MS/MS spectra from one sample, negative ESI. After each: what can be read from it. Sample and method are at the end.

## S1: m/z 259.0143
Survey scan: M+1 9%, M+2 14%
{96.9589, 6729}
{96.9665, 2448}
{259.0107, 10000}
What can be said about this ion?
Ion formula probably C8H8N2O6P-. Another ion of the same compound would help confirm this. Observed at 5.1 min. CE 30.

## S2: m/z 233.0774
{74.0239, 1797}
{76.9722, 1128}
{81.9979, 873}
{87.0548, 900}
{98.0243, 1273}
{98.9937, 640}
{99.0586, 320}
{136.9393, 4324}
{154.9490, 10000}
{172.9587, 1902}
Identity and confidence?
By mass alone: 87.0548 C3H7N2O-, 74.0239 C2H4NO2-. Possible markers: 74.0239 (glycinate). The spectrum may be mixed. Observed at 5.1 min. CE 30.

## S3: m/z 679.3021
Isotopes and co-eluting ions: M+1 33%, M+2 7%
{631.2952, 92}
{649.2943, 187} [C39H41N2O7-]
{679.3107, 10000}
Which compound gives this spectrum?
C40H43N2O8-; most likely C40H44N2O8 as [M-H]-. No structure assigned. This scan alone may not settle the call. Estimated probability 0.72. Observed at 5.1 min. CE 30.
Structure candidates for C40H44N2O8 [M-H]-, most likely first: O=C1CCC2(O)C3Cc4cc(-c5cc6c7c(c5O)OC5C(=O)CCC8(O)C(C6)N(CC6CC6)CCC758)c(O)c5c4C2(CCN3CC2CC2)C1O5 (0.36); other (0.64)

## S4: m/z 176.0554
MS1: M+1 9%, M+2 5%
{44.0153, 4797} [CH2NO-]
{59.0128, 10000} [C2H3O2-]
{60.0194, 5601}
{74.0234, 3733} [C2H4NO2-]
{115.9731, 3115}
{131.9457, 4985}
Best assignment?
Ion formula probably C6H10NO5-. Estimated probability 0.51. Observed at 5.2 min. CE 30.
Structure candidates for C6H11NO5 [M-H]-, most likely first: 3,4-dihydroxy-5-(hydroxymethyl)oxolane-2-carboxamide, NC(=O)C1OC(CO)C(O)C1O (0.17); other (0.83)

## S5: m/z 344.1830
{59.0149, 2454} [C2H3O2-]
{98.0242, 3513} [C4H4NO2-]
{116.0726, 2676} [C5H10NO2-]
{133.0125, 5732}
{150.0404, 10000} [C4H8NO5-]
{166.0826, 5488} [C4H12N3O4-]
{229.1570, 1075} [C11H21N2O3-]
{309.1331, 2496}
{309.1472, 7490} [C15H21N2O5-]
What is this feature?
C15H26N3O6-; most likely C15H27N3O6 as [M-H]-. No structure assigned. This scan alone may not settle the call. Estimated probability 0.92. Observed at 5.2 min. CE 30.
Structure candidates for C15H27N3O6 [M-H]-, most likely first: Asp-Val-Leu, CC(C)CC(NC(=O)C(NC(=O)C(N)CC(=O)O)C(C)C)C(=O)O (0.09); Asp-Val-Ile, CCC(C)C(NC(=O)C(NC(=O)C(N)CC(=O)O)C(C)C)C(=O)O (0.06); other (0.85)

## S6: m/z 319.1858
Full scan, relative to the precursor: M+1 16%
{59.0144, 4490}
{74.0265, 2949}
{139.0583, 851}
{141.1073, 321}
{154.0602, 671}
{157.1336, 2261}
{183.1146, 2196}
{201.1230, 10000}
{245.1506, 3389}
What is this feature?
Neutral losses: C6H10O5 to 157.1336. Tentative formulas, best first: C14H27N2O6- (score 0.71, explains 89%). Top candidate: [M-H]- of C14H28N2O6. Assuming C14H27N2O6-: peaks explained: 245.1506 C11H21N2O4-, 201.1230 C9H17N2O3-, 183.1146 C9H15N2O2-, 157.1336 C8H17N2O-, 74.0265 C2H4NO2-, 59.0144 C2H3O2-. Observed at 5.2 min. CE 30.

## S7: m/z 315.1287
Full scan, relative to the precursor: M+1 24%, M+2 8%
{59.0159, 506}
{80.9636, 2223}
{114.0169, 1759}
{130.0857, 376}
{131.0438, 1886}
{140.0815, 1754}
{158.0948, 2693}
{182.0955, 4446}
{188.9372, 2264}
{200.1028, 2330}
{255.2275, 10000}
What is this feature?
Ion formula probably C12H19N4O6-. Observed at 5.2 min. CE 30.

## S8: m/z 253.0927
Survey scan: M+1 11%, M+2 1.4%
{43.0191, 1228} [C2H3O-]
{55.0217, 463}
{57.0342, 471} [C3H5O-]
{59.0154, 10000} [C2H3O2-]
{71.0135, 3550} [C3H3O2-]
{73.0285, 1600} [C3H5O2-]
{83.0145, 1137} [C4H3O2-]
{89.0247, 4712} [C3H5O3-]
{101.0224, 4077}
{113.0153, 1327}
{113.0212, 1659}
{174.9406, 1238}
Best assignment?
[M-H]- of C9H18O8; a weak lead is OCC(O)COC1OC(CO)C(O)C(O)C1O or something close to it. Estimated probability 0.57. Observed at 5.2 min. CE 30.
Structure candidates for C9H18O8 [M-H]-, most likely first: OCC(O)COC1OC(CO)C(O)C(O)C1O (0.57); 2-(alpha-galactosyl)glycerol, OCC(CO)OC1OC(CO)C(O)C(O)C1O (0.14); OCC(CO)OC1(O)COC(CO)C(O)C1O (0.03); other (0.26)

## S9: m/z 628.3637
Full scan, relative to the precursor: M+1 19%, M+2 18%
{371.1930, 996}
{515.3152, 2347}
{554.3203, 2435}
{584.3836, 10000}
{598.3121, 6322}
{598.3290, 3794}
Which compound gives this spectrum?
Tentative formulas, best first: C32H55NO9P- (score 0.21, explains 100%). Observed at 5.2 min. CE 30.

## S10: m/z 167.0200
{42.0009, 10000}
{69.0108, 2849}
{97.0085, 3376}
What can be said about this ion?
Likely Uric acid, O=c1[nH]c(=O)c2[nH]c(O)nc2[nH]1 (C5H4N4O3, [M-H]-). Much of the strong signal is not assigned to this ion. Observed at 5.2 min. CE 30.

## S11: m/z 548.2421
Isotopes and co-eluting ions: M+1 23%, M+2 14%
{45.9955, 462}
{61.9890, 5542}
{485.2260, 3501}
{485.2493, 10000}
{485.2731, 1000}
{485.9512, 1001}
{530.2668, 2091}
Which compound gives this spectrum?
Tentative formulas, best first: C35H34NO5- (score 0.42, explains 64%); C28H39NO8P- (score 0.27, explains 73%). Observed at 5.3 min. CE 30.

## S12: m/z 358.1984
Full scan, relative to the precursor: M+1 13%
{100.0401, 2484} [C4H6NO2-]
{116.0700, 8027} [C5H10NO2-]
{180.1031, 10000} [C10H14NO2-]
{185.1611, 2253}
{197.1272, 6973} [C10H17N2O2-]
{223.1081, 4946} [C11H15N2O3-]
{229.1517, 2507}
{296.1916, 5698}
{323.1630, 1488} [C16H23N2O5-]
Identity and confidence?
[M-H]- of C16H29N3O6; a weak lead is Glu-Val-Leu, CC(C)CC(NC(=O)C(NC(=O)C(N)CCC(=O)O)C(C)C)C(=O)O or something close to it. This scan alone may not settle the call. Estimated probability 0.51. Observed at 5.3 min. CE 30.
Structure candidates for C16H29N3O6 [M-H]-, most likely first: Glu-Val-Leu, CC(C)CC(NC(=O)C(NC(=O)C(N)CCC(=O)O)C(C)C)C(=O)O (0.09); Glu-Val-Ile, CCC(C)C(NC(=O)C(NC(=O)C(N)CCC(=O)O)C(C)C)C(=O)O (0.07); other (0.84)

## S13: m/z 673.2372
{141.0135, 460}
{150.0559, 1426} [C8H8NO2-]
{244.0842, 10000} [C10H14NO6-]
{244.1378, 2424}
Annotation?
Ion formula probably C25H41N2O19-. This scan alone may not settle the call. Estimated probability 0.76. Observed at 5.3 min. CE 30.

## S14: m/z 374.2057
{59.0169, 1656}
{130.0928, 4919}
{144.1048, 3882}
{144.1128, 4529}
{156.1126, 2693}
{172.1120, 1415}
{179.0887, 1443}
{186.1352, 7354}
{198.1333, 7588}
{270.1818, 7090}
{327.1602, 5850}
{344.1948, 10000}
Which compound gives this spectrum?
Neutral losses: CH2O to 344.1948. By mass alone: 144.1048 C7H14NO2-. Observed at 5.3 min. CE 30.

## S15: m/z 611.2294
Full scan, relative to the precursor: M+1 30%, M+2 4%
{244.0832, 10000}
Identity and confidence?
Tentative formulas, best first: C24H39N2O16- (score 0.22, explains 85%). Observed at 5.3 min. CE 30.

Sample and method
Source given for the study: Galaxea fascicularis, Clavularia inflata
Acquired on: ABI Sciex 6600 TripleTOF
Preparation in this study: Frozen holobiont ground, extracted with methanol/acetonitrile/water (2:2:1), dried, reconstituted in acetonitrile/water; HILIC (BEH Amide) LC-MS/MS on TripleTOF 6600, IDA, positive and negative modes.
Run details: material: whole coral holobiont; treatment: control (27 °C); time: 72 h; method: HILIC, negative mode; chromatography: HILIC; ACQUITY UPLC BEH Amide (100 x 2.1mm,1.7um)
Data set: Lineage-Specific Thermal Tolerance Mechanisms in Stony and Soft Corals: Insights from Photophysiology and Metabolomics
Repository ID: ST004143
